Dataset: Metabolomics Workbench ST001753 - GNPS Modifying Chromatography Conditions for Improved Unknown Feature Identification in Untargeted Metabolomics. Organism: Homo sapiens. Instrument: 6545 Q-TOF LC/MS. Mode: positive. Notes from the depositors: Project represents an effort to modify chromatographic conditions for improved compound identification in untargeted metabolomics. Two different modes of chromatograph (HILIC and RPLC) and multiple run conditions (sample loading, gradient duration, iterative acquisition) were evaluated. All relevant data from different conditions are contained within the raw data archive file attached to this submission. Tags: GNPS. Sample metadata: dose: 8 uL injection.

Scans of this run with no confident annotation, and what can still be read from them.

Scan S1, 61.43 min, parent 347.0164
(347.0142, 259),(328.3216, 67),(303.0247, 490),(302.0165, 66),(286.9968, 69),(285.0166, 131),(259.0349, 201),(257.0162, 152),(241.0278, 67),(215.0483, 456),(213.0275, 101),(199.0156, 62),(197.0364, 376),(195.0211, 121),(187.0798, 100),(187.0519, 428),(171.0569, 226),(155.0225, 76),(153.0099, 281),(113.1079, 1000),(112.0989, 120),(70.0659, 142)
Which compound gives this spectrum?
Small ions: 113.1079 C6H13N2+, 70.0659 C4H8N+.

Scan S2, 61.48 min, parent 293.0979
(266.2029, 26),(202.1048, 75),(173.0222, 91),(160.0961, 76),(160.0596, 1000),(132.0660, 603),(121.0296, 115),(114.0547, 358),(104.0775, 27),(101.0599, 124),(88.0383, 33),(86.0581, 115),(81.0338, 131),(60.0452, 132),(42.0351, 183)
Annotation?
Tentatively EDTA, O=C(O)CN(CCN(CC(=O)O)CC(=O)O)CC(=O)O (C10H16N2O8, [M+H]+).
Possible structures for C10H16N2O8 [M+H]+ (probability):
  EDTA, O=C(O)CN(CCN(CC(=O)O)CC(=O)O)CC(=O)O (59%)
  something else (41%)
Peaks:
  160.0961 C7H14NO3+ (C3H3NO5 lost)
  160.0596 C6H10NO4+ (C4H7NO4 lost)
  132.0660 C5H10NO3+ (C5H7NO5 lost)
  114.0547 C5H8NO2+ (C5H9NO6 lost)
  101.0599 C5H9O2+ (C5H8N2O6 lost)
  81.0338 C5H5O+
  60.0452 C2H6NO+

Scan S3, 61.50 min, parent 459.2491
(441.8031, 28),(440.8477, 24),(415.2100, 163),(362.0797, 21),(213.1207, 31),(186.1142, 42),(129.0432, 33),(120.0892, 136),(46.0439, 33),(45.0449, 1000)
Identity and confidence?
Formula candidates: C25H35N2O6+, score 0.16.

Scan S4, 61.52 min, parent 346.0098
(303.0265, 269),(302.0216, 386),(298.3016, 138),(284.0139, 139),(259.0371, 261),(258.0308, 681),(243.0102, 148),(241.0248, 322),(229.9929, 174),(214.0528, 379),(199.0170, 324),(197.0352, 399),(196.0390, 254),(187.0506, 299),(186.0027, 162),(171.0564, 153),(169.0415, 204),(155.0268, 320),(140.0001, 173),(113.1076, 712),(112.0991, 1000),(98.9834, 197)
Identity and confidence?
Precursor loses CO2 to 302.0216. Small ions: 113.1076 C6H13N2+.

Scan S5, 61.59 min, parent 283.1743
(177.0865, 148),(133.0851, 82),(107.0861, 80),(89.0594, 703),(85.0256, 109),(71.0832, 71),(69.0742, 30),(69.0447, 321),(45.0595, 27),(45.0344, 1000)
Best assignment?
Tentatively Hexaethylene glycol, OCCOCCOCCOCCOCCOCCO (C12H26O7, [M+H]+). Class: Organooxygen compounds.
Possible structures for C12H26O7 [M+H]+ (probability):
  Hexaethylene glycol, OCCOCCOCCOCCOCCOCCO (67%)
  something else (33%)
Peaks:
  133.0851 C6H13O3+ (C6H14O4 lost)
  107.0861 C8H11+ (C4H16O7 lost)
  89.0594 C4H9O2+ (C8H18O5 lost)
  45.0344 C2H5O+

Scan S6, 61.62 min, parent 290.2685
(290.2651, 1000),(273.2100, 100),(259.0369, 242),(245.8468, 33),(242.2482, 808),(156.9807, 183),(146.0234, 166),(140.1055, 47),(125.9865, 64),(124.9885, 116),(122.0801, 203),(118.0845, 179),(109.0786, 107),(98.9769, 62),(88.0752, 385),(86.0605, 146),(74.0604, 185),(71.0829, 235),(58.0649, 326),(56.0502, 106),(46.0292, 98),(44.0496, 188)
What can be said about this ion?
Formula candidates: C16H36NO3+, score 0.52. Under C16H36NO3+: fragments: 242.2482 C15H32NO+, 122.0801 C4H12NO3+, 88.0752 C4H10NO+, 86.0605 C4H8NO+, 74.0604 C3H8NO+, 58.0649 C3H8N+, 56.0502 C3H6N+, 46.0292 CH4NO+, 44.0496 C2H6N+.

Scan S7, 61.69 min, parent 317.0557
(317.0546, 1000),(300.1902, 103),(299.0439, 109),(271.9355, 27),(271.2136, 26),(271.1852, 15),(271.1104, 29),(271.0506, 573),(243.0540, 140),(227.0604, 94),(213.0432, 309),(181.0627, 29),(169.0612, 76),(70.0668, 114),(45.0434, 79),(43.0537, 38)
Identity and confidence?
Precursor loses H2O to 299.0439, CH2O2 to 271.0506, C2H2O3 to 243.0540. Small ions: 43.0537 C3H7+.

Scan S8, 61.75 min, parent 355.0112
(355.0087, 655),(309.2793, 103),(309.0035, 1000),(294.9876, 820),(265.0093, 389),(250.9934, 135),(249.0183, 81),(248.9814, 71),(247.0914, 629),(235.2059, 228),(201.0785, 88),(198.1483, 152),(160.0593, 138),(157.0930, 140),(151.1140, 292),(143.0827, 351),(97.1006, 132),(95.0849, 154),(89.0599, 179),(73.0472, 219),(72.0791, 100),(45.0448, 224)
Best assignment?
Small ions: 97.1006 C7H13+, 95.0849 C7H11+, 89.0599 C4H9O2+. Commonly read as 89.0599 (polyethylene glycol unit), though other structures fit.

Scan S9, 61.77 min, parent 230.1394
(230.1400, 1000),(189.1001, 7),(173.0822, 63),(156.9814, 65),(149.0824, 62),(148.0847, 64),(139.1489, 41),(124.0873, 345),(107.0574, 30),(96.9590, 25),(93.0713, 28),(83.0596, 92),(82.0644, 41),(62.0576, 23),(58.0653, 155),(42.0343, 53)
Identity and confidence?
Best ion formula, uncertain: C12H16N5+.
Peaks:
  230.1400 C12H16N5+ (precursor)
  173.0822 C9H9N4+ (C3H7N lost)
  149.0824 C7H9N4+ (C5H7N lost)
  124.0873 C6H10N3+ (C6H6N2 lost)
  83.0596 C4H7N2+ (C8H9N3 lost)
  82.0644 C5H8N+ (C7H8N4 lost)
  58.0653 C3H8N+ (C9H8N4 lost)
  42.0343 C2H4N+ (C10H12N4 lost)

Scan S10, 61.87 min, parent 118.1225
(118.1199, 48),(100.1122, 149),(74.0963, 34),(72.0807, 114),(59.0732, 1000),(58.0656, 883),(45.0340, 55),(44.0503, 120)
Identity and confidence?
Likely N,N-Diethylethanolamine, CCN(CC)CCO (C6H15NO, [M+H]+).
Possible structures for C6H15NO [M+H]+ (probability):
  N,N-Diethylethanolamine, CCN(CC)CCO (80%)
  something else (20%)
Peaks:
  100.1122 C6H14N+ (H2O lost)
  72.0807 C4H10N+ (C2H6O lost)
  58.0656 C3H8N+ (C3H8O lost)
  45.0340 C2H5O+ (C4H11N lost)
  44.0503 C2H6N+ (C4H10O lost)

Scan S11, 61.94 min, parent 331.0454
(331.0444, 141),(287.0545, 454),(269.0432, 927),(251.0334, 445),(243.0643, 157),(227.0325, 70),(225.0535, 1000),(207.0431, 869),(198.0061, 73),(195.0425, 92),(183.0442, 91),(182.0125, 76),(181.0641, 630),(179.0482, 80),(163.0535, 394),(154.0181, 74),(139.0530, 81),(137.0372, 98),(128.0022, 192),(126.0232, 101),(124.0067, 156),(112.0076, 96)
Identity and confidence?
Probably not a sample metabolite as such: calcium adduct ion, CaC10H15N2O8+.

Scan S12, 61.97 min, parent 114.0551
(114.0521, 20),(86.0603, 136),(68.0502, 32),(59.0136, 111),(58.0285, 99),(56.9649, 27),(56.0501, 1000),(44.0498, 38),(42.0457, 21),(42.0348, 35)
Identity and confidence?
Likely formula C5H7NO2 ([M+H]+, ion C5H8NO2+).
Possible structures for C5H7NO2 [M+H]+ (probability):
  N-Methylsuccinimide, CN1C(=O)CCC1=O (18%)
  2-ethylidene-1,3-oxazolidin-4-one, CC=C1NC(=O)CO1 (3%)
  something else (79%)
Peaks:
  86.0603 C4H8NO+ (CO lost)
  59.0136 C2H3O2+ (C3H5N lost)
  58.0285 C2H4NO+ (C3H4O lost)
  56.0501 C3H6N+ (C2H2O2 lost)

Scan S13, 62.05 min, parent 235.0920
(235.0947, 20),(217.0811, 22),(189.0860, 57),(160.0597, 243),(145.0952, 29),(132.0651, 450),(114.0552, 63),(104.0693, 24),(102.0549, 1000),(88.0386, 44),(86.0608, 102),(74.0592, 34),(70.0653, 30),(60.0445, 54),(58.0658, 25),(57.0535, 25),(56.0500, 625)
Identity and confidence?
Likely Ethylenediaminetriacetic acid, O=C(O)CNCCN(CC(=O)O)CC(=O)O (C8H14N2O6, [M+H]+).
Possible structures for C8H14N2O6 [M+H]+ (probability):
  Ethylenediaminetriacetic acid, O=C(O)CNCCN(CC(=O)O)CC(=O)O (70%)
  something else (30%)
Peaks:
  235.0947 C8H15N2O6+ (precursor)
  189.0860 C7H13N2O4+ (CH2O2 lost)
  160.0597 C6H10NO4+ (C2H5NO2 lost)
  132.0651 C5H10NO3+ (C3H5NO3 lost)
  114.0552 C5H8NO2+ (C3H7NO4 lost)
  102.0549 C4H8NO2+ (C4H7NO4 lost)
  88.0386 C3H6NO2+ (C5H9NO4 lost)
  86.0608 C4H8NO+ (C4H7NO5 lost)
  60.0445 C2H6NO+ (C6H9NO5 lost)
  56.0500 C3H6N+ (C5H9NO6 lost)

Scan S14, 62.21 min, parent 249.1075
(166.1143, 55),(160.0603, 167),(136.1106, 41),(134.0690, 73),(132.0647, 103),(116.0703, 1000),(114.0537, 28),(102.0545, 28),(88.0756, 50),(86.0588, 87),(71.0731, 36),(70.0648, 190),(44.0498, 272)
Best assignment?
[M+H]+ of C9H16N2O6; a weak lead is 2-[2-[bis(carboxymethyl)amino]ethyl-methylamino]acetic acid, CN(CCN(CC(=O)O)CC(=O)O)CC(=O)O or something close to it.
Possible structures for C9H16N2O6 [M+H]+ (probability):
  2-[2-[bis(carboxymethyl)amino]ethyl-methylamino]acetic acid, CN(CCN(CC(=O)O)CC(=O)O)CC(=O)O (30%)
  CC(NCCN(CC(=O)O)CC(=O)O)C(=O)O (in silico) (6%)
  something else (64%)
Peaks:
  160.0603 C6H10NO4+ (C3H7NO2 lost)
  132.0647 C5H10NO3+ (C4H7NO3 lost)
  116.0703 C5H10NO2+ (C4H7NO4 lost)
  88.0756 C4H10NO+ (C5H7NO5 lost)
  70.0648 C4H8N+ (C5H9NO6 lost)
  44.0498 C2H6N+

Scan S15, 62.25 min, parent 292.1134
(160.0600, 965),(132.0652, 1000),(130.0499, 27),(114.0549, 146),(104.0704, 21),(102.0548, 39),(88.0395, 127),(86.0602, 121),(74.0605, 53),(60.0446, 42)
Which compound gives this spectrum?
Tentatively NC(=O)CN(CCN(CC(=O)O)CC(=O)O)CC(=O)O (C10H17N3O7, [M+H]+). Class: Carboxylic acids and derivatives.
Possible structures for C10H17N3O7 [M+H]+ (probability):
  NC(=O)CN(CCN(CC(=O)O)CC(=O)O)CC(=O)O (69%)
  something else (31%)
Peaks:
  160.0600 C6H10NO4+ (C4H8N2O3 lost)
  132.0652 C5H10NO3+ (C5H8N2O4 lost)
  114.0549 C5H8NO2+ (C5H10N2O5 lost)
  88.0395 C3H6NO2+
  86.0602 C4H8NO+
  74.0605 C3H8NO+
  60.0446 C2H6NO+

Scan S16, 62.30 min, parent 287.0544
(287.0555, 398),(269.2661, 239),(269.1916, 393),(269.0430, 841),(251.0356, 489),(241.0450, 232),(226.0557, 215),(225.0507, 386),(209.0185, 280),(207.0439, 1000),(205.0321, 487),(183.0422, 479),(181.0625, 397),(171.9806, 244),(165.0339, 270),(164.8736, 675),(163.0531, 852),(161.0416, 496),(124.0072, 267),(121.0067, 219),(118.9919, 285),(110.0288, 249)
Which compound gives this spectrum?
Composition C15H11O6+; not identified further. Some main peaks are unassigned, so the spectrum may be mixed.

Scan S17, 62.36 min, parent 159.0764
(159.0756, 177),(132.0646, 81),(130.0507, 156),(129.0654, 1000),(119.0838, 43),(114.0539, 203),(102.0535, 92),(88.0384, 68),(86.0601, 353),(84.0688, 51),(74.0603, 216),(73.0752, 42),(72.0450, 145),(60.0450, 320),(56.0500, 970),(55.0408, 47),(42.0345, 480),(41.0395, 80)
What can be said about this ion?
Likely formula C6H10N2O3 ([M+H]+, ion C6H11N2O3+).
Peaks:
  159.0756 C6H11N2O3+ (precursor)
  132.0646 C5H10NO3+ (HCN lost)
  130.0507 C5H8NO3+ (CH3N lost)
  129.0654 C5H9N2O2+ (CH2O lost)
  114.0539 C5H8NO2+ (CH3NO lost)
  88.0384 C3H6NO2+ (C3H5NO lost)
  86.0601 C4H8NO+ (C2H3NO2 lost)
  74.0603 C3H8NO+ (C3H3NO2 lost)
  73.0752 C3H9N2+ (C3H2O3 lost)
  72.0450 C3H6NO+ (C3H5NO2 lost)
  60.0450 C2H6NO+ (C4H5NO2 lost)
  56.0500 C3H6N+ (C3H5NO3 lost)
  42.0345 C2H4N+ (C4H7NO3 lost)
  41.0395 C3H5+ (C3H6N2O3 lost)

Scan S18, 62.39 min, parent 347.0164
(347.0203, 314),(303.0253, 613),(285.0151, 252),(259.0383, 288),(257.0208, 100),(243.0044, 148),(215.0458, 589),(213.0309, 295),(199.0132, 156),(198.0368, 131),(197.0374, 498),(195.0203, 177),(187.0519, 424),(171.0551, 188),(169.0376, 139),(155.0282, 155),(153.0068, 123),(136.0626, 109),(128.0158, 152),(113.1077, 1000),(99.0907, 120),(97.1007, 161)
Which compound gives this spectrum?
Precursor loses CO2 to 303.0253. Small ions: 113.1077 C6H13N2+, 99.0907 C5H11N2+, 97.1007 C7H13+.

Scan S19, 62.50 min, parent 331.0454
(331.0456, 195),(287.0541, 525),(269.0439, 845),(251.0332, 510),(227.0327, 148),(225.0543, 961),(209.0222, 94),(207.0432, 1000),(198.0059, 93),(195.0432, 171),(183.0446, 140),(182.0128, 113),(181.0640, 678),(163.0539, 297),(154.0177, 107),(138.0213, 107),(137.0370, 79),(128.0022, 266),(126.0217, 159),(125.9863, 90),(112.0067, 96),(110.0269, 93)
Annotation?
Probably not a sample metabolite as such: calcium adduct ion, CaC10H15N2O8+.

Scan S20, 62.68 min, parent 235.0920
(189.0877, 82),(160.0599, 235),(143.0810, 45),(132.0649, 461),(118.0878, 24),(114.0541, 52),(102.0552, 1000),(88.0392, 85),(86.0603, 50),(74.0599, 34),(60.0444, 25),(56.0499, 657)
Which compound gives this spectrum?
Likely Ethylenediaminetriacetic acid, O=C(O)CNCCN(CC(=O)O)CC(=O)O (C8H14N2O6, [M+H]+).
Possible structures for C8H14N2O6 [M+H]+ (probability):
  Ethylenediaminetriacetic acid, O=C(O)CNCCN(CC(=O)O)CC(=O)O (70%)
  something else (30%)
Peaks:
  189.0877 C7H13N2O4+ (CH2O2 lost)
  160.0599 C6H10NO4+ (C2H5NO2 lost)
  143.0810 C6H11N2O2+ (C2H4O4 lost)
  132.0649 C5H10NO3+ (C3H5NO3 lost)
  114.0541 C5H8NO2+ (C3H7NO4 lost)
  102.0552 C4H8NO2+ (C4H7NO4 lost)
  88.0392 C3H6NO2+ (C5H9NO4 lost)
  86.0603 C4H8NO+ (C4H7NO5 lost)
  56.0499 C3H6N+ (C5H9NO6 lost)

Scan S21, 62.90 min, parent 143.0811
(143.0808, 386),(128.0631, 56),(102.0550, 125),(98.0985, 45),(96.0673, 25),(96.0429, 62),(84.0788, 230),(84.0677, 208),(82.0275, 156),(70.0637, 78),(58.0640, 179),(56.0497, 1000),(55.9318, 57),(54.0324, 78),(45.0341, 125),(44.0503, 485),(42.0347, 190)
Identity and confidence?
Likely formula C6H10N2O2 ([M+H]+, ion C6H11N2O2+).
Peaks:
  143.0808 C6H11N2O2+ (precursor)
  102.0550 C4H8NO2+ (C2H3N lost)
  58.0640 C3H8N+ (C3H3NO2 lost)
  56.0497 C3H6N+ (C3H5NO2 lost)
  45.0341 C2H5O+ (C4H6N2O lost)
  44.0503 C2H6N+ (C4H5NO2 lost)
  42.0347 C2H4N+ (C4H7NO2 lost)

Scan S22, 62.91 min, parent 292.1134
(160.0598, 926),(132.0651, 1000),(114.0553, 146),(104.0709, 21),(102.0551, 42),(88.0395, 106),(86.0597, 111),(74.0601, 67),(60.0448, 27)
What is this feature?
Tentatively NC(=O)CN(CCN(CC(=O)O)CC(=O)O)CC(=O)O (C10H17N3O7, [M+H]+).
Possible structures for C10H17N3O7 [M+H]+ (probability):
  NC(=O)CN(CCN(CC(=O)O)CC(=O)O)CC(=O)O (69%)
  something else (31%)
Peaks:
  160.0598 C6H10NO4+ (C4H8N2O3 lost)
  132.0651 C5H10NO3+ (C5H8N2O4 lost)
  114.0553 C5H8NO2+ (C5H10N2O5 lost)
  102.0551 C4H8NO2+ (C6H10N2O5 lost)
  88.0395 C3H6NO2+
  86.0597 C4H8NO+
  74.0601 C3H8NO+
